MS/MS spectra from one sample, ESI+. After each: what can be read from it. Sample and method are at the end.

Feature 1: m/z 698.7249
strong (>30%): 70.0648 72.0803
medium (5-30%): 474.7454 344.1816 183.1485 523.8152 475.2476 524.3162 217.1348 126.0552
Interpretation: Small ions: 126.0552 C6H8NO2+, 72.0803 C4H10N+, 70.0648 C4H8N+. Elutes at 673 s.

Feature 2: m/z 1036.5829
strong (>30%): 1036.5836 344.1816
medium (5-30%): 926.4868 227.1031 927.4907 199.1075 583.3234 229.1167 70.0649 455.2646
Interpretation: Small ions: 70.0649 C4H8N+. Elutes at 674 s.

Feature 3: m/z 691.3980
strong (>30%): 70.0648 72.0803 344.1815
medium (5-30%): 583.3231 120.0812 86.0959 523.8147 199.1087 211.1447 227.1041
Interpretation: Small ions: 120.0812 C8H10N+, 86.0959 C5H12N+, 72.0803 C4H10N+, 70.0648 C4H8N+. Elutes at 674 s.

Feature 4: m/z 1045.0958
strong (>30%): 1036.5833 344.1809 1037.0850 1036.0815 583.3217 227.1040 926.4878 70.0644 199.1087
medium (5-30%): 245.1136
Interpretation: Unknown. Elutes at 674 s.

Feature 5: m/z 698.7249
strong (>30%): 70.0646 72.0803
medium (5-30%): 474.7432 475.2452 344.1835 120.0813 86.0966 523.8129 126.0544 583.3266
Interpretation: Small ions: 120.0813 C8H10N+, 86.0966 C5H12N+, 72.0803 C4H10N+, 70.0646 C4H8N+. Elutes at 674 s.

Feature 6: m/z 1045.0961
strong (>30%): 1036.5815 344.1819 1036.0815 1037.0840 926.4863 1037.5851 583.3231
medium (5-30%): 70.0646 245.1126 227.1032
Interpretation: Small ions: 70.0646 C4H8N+. Elutes at 674 s.

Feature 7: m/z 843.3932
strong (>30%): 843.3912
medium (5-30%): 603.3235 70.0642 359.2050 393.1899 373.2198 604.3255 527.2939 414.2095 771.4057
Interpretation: Unknown. Elutes at 675 s.

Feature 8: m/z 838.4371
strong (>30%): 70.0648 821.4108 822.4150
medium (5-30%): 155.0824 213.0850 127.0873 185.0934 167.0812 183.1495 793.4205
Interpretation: Precursor loses NH3 to 821.4108. Small ions: 127.0873 C6H11N2O+, 70.0648 C4H8N+. Elutes at 675 s.

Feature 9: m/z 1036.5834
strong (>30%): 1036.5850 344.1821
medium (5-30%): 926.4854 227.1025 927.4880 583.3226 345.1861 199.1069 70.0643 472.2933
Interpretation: Unassigned. Elutes at 675 s.

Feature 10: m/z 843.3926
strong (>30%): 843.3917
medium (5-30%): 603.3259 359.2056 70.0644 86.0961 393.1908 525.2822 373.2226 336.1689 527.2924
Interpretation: Small ions: 86.0961 C5H12N+. Elutes at 675 s.

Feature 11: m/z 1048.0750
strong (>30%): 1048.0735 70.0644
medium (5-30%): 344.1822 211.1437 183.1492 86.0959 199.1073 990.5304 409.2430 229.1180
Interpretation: Small ions: 86.0959 C5H12N+. Elutes at 675 s.

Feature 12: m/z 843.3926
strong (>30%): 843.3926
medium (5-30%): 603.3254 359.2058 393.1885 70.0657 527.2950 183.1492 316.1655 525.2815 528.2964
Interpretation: Small ions: 70.0657 C4H8N+. Elutes at 676 s.

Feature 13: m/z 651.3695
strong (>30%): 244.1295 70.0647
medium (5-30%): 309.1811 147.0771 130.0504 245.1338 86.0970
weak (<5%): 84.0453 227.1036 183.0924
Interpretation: Best ion formula, uncertain: C31H51N6O9+. Elutes at 676 s.
Fragment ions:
- 309.1811 = C16H25N2O4+
- 244.1295 = C10H18N3O4+
- 147.0771 = C5H11N2O3+
- 130.0504 = C5H8NO3+
- 86.0970 = C5H12N+
- 84.0453 = C4H6NO+
- 70.0647 = C4H8N+

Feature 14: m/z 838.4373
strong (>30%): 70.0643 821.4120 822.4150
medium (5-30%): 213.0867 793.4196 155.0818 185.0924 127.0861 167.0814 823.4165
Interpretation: Precursor loses NH3 to 821.4120. Small ions: 167.0814 C8H11N2O2+, 155.0818 C7H11N2O2+. Elutes at 676 s.

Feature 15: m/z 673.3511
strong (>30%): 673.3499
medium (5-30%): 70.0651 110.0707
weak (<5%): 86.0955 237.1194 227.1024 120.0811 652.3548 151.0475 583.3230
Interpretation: Best ion formula, uncertain: C31H50N6NaO9+. Another ion of the same compound would help confirm this. Elutes at 676 s.
Fragment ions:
- 673.3499 = C31H50N6NaO9+ precursor
- 237.1194 = C7H17N4O5+
- 151.0475 = C5H8N2NaO2+
- 120.0811 = C8H10N+
- 110.0707 = C5H8N3+
- 70.0651 = C4H8N+

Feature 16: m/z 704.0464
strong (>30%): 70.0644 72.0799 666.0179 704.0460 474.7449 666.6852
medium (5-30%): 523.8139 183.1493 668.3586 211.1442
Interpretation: No annotation. Elutes at 676 s.

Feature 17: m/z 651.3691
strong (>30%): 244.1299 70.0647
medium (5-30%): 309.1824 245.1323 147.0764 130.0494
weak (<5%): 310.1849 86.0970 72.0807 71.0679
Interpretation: Best ion formula, uncertain: C31H51N6O9+. Elutes at 677 s.
Fragment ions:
- 244.1299 = C10H18N3O4+
- 147.0764 = C5H11N2O3+
- 130.0494 = C5H8NO3+
- 70.0647 = C4H8N+

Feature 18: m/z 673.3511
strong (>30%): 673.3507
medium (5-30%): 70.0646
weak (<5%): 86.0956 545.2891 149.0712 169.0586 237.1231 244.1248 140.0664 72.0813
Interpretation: Best ion formula, uncertain: C31H50N6NaO9+. Another ion of the same compound would help confirm this. Elutes at 677 s.
Fragment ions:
- 673.3507 = C31H50N6NaO9+ precursor
- 244.1248 = C5H18N5O6+
- 237.1231 = C12H17N2O3+
- 169.0586 = C5H10N2NaO3+
- 149.0712 = C8H9N2O+
- 86.0956 = C5H12N+
- 72.0813 = C4H10N+
- 70.0646 = C4H8N+

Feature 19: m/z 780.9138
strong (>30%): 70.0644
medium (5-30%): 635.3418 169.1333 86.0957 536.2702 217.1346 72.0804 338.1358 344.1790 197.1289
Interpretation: Small ions: 72.0804 C4H10N+. Elutes at 677 s.

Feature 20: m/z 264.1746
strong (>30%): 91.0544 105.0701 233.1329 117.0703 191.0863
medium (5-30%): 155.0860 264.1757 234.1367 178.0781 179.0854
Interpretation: Likely Nortriptyline, CNCCC=C1c2ccccc2CCc2ccccc21 (C19H21N, [M+H]+). Elutes at 678 s.
Fragment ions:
- 264.1757 = C19H22N+ precursor
- 233.1329 = C18H17+ (loss of CH5N)
- 191.0863 = C15H11+ (loss of C4H11N)
- 179.0854 = C14H11+ (loss of C5H11N)
- 178.0781 = C14H10+•
- 155.0860 = C12H11+ (loss of C7H11N)
- 117.0703 = C9H9+ (loss of C10H13N)
- 105.0701 = C8H9+ (loss of C11H13N)
- 91.0544 = C7H7+ benzyl/tropylium
Ranked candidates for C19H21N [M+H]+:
- 0.73 Nortriptyline, CNCCC=C1c2ccccc2CCc2ccccc21
- 0.27 none of these

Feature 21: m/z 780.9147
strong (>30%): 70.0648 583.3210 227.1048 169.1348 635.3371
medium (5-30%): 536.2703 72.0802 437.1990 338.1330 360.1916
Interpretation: Small ions: 72.0802 C4H10N+, 70.0648 C4H8N+. Elutes at 678 s.

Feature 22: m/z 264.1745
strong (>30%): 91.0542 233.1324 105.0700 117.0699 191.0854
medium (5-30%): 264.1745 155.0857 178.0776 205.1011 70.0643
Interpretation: Likely Nortriptyline, CNCCC=C1c2ccccc2CCc2ccccc21 (C19H21N, [M+H]+). Likely class: Dibenzocycloheptenes. Elutes at 678 s.
Fragment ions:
- 264.1745 = C19H22N+ precursor
- 233.1324 = C18H17+ (loss of CH5N)
- 205.1011 = C16H13+ (loss of C3H9N)
- 191.0854 = C15H11+ (loss of C4H11N)
- 178.0776 = C14H10+•
- 155.0857 = C12H11+ (loss of C7H11N)
- 117.0699 = C9H9+ (loss of C10H13N)
- 105.0700 = C8H9+ (loss of C11H13N)
- 91.0542 = C7H7+ benzyl/tropylium
- 70.0643 = C4H8N+ (loss of C15H14)
Ranked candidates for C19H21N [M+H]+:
- 0.73 Nortriptyline, CNCCC=C1c2ccccc2CCc2ccccc21
- 0.27 none of these

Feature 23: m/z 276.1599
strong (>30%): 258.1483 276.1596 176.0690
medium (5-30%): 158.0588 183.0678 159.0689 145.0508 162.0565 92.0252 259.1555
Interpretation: Best ion formula, uncertain: C16H22NO3+. Elutes at 679 s.
Fragment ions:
- 276.1596 = C16H22NO3+ precursor
- 258.1483 = C16H20NO2+ (loss of H2O)
- 159.0689 = C10H9NO+•
- 92.0252 = C6H4O+•

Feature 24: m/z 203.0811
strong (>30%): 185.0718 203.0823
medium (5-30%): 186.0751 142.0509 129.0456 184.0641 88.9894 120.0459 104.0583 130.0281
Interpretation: Tentatively Vasicinone, O=c1c2ccccc2nc2n1CCC2O (C11H10N2O2, [M+H]+). Elutes at 679 s.
Fragment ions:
- 203.0823 = C11H11N2O2+ precursor
- 185.0718 = C11H9N2O+ (loss of H2O)
- 184.0641 = C11H8N2O+•
- 129.0456 = C8H5N2+ (loss of C3H6O2)
Ranked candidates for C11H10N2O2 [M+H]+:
- 0.58 Vasicinone, O=c1c2ccccc2nc2n1CCC2O
- 0.42 none of these

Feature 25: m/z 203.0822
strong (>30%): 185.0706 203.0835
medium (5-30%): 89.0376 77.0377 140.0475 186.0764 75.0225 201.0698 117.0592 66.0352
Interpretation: Likely Vasicinone, O=c1c2ccccc2nc2n1CCC2O (C11H10N2O2, [M+H]+). Likely class: Diazanaphthalenes. This scan alone may not settle the call. Elutes at 679 s.
Fragment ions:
- 203.0835 = C11H11N2O2+ precursor
- 185.0706 = C11H9N2O+ (loss of H2O)
- 77.0377 = C6H5+ phenyl
Ranked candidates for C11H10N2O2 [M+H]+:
- 0.81 Vasicinone, O=c1c2ccccc2nc2n1CCC2O
- 0.19 none of these

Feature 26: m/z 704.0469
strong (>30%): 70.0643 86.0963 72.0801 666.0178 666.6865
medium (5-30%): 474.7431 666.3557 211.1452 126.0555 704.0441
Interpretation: Small ions: 126.0555 C6H8NO2+, 86.0963 C5H12N+. Elutes at 679 s.

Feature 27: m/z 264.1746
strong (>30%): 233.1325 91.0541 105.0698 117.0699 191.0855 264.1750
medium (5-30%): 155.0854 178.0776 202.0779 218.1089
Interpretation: Likely Nortriptyline, CNCCC=C1c2ccccc2CCc2ccccc21 (C19H21N, [M+H]+). Elutes at 680 s.
Fragment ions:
- 264.1750 = C19H22N+ precursor
- 233.1325 = C18H17+ (loss of CH5N)
- 218.1089 = C17H14+•
- 191.0855 = C15H11+ (loss of C4H11N)
- 178.0776 = C14H10+•
- 155.0854 = C12H11+ (loss of C7H11N)
- 117.0699 = C9H9+ (loss of C10H13N)
- 105.0698 = C8H9+ (loss of C11H13N)
- 91.0541 = C7H7+ benzyl/tropylium
Ranked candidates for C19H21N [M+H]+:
- 0.73 Nortriptyline, CNCCC=C1c2ccccc2CCc2ccccc21
- 0.27 none of these

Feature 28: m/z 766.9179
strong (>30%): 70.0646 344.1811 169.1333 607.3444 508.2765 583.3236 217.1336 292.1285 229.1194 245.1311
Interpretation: Small ions: 70.0646 C4H8N+. Elutes at 680 s.

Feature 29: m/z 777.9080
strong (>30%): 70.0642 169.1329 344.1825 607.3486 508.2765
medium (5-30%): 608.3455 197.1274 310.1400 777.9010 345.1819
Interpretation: Unknown. Elutes at 682 s.

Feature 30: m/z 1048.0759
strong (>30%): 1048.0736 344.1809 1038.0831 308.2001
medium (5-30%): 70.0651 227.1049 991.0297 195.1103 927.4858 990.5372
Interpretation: Small ions: 70.0651 C4H8N+. Elutes at 682 s.

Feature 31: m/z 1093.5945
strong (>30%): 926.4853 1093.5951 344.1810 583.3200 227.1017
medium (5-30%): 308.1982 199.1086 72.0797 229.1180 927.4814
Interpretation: No confident match or formula. Elutes at 682 s.

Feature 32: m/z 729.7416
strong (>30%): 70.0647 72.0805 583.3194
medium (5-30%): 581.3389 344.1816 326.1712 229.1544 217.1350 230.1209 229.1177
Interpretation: Small ions: 72.0805 C4H10N+, 70.0647 C4H8N+. Elutes at 682 s.

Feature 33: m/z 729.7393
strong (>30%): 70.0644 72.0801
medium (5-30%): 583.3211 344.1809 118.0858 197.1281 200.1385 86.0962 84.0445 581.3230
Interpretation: Small ions: 118.0858 C5H12NO2+, 86.0962 C5H12N+, 84.0445 C4H6NO+. Elutes at 682 s.

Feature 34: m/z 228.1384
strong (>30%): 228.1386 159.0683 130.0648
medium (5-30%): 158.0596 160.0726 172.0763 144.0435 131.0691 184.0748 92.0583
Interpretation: Ion C15H18NO+, likely [M+H]+ of C15H17NO; structure open. Elutes at 682 s.
Fragment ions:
- 228.1386 = C15H18NO+ precursor
- 172.0763 = C11H10NO+ (loss of C4H8)
- 159.0683 = C10H9NO+•
- 158.0596 = C10H8NO+ (loss of C5H10)
- 130.0648 = C9H8N+ (loss of C6H10O)
Ranked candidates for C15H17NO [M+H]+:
- 0.15 2-[(E)-3-methylpent-2-enyl]-1H-quinolin-4-one, CCC(C)=CCc1cc(=O)c2ccccc2[nH]1
- 0.09 2,2-dimethyl-1,3,4,10-tetrahydroacridin-9-one, CC1(C)CCc2[nH]c3ccccc3c(=O)c2C1
- 0.04 3,3-dimethyl-1,2,4,10-tetrahydroacridin-9-one, CC1(C)CCc2c([nH]c3ccccc3c2=O)C1
- 0.72 none of these

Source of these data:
Organism: Pseudomonas aeruginosa
Mass spectrometer: timsTOF Pro
Strain: isolate ESP046
Medium: LB medium
Method: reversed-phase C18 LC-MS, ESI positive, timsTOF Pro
Extract: methanol
Time: grown to OD600 about 2
Material: bacterial cell pellet
Project: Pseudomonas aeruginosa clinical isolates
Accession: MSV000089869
